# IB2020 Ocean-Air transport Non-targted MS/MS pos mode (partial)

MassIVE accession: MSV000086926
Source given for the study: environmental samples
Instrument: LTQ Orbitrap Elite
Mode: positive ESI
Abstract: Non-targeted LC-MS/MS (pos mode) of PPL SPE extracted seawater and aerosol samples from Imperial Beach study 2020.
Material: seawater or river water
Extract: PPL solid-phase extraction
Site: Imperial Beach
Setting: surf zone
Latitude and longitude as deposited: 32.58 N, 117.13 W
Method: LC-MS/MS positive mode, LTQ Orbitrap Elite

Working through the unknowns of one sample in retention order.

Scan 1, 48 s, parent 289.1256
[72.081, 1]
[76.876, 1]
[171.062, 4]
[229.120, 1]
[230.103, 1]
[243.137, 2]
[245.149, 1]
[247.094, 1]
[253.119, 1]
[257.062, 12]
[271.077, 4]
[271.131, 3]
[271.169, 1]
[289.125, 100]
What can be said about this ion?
Small ions: 72.081 C4H10N+. No formula scored well. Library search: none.

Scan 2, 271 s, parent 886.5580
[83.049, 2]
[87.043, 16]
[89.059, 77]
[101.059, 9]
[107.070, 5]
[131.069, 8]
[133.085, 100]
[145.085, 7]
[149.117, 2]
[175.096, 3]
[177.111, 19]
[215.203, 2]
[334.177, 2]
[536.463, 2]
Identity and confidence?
Best ion formula, uncertain: C39H84NO20+. Estimated probability 0.65.
Annotated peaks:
87.043: C4H7O2+
89.059: C4H9O2+
101.059: C5H9O2+
107.070: C4H11O3+
131.069: C6H11O3+
133.085: C6H13O3+
145.085: C7H13O3+
177.111: C8H17O4+
Possible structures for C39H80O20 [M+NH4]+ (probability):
COCCOCCOCCOCCOCCOCCOCCOCCOCCOCCOCCOCCOCCOCCOCCOCCOCCOCCOCCO 46%
other 54%

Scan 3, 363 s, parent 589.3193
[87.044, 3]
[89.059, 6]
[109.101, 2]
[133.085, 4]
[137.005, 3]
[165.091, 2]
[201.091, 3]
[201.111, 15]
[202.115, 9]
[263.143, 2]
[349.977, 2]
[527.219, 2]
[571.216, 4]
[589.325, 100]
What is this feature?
Small ions: 133.085 C6H13O3+, 89.059 C4H9O2+, 87.044 C4H7O2+. Possible markers: 133.085 (polyethylene glycol unit), 89.059 (polyethylene glycol unit). No formula scored well. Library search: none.

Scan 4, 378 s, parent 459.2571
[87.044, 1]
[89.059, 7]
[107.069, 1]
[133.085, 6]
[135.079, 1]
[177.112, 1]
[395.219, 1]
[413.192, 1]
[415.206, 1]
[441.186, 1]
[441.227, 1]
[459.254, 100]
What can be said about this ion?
Small ions: 135.079 C9H11O+, 133.085 C6H13O3+, 107.069 C4H11O3+, 89.059 C4H9O2+, 87.044 C4H7O2+. Possible markers: 133.085 (polyethylene glycol unit), 89.059 (polyethylene glycol unit). Formula candidates: C23H39O9+, score 0.15. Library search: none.

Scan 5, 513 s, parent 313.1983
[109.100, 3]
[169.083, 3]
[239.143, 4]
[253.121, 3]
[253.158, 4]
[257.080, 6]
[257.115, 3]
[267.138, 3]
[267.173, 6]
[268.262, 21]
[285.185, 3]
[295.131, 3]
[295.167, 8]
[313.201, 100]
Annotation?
Small ions: 109.100 C8H13+. No formula scored well. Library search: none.

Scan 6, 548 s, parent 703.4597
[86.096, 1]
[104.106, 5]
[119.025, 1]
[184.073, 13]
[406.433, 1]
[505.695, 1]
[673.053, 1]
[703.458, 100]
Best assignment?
Small ions: 104.106 C5H14NO+, 86.096 C5H12N+. Possible markers: 104.106 (choline). No formula scored well. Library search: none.

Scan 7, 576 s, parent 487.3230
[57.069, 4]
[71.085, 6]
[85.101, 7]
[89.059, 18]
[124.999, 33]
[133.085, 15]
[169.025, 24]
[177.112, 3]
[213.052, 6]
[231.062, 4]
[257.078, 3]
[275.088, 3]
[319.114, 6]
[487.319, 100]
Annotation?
Small ions: 133.085 C6H13O3+, 89.059 C4H9O2+, 85.101 C6H13+, 71.085 C5H11+, 57.069 C4H9+. Possible markers: 133.085 (polyethylene glycol unit), 89.059 (polyethylene glycol unit). Formula candidates: C24H48NaO8+, score 0.11. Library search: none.
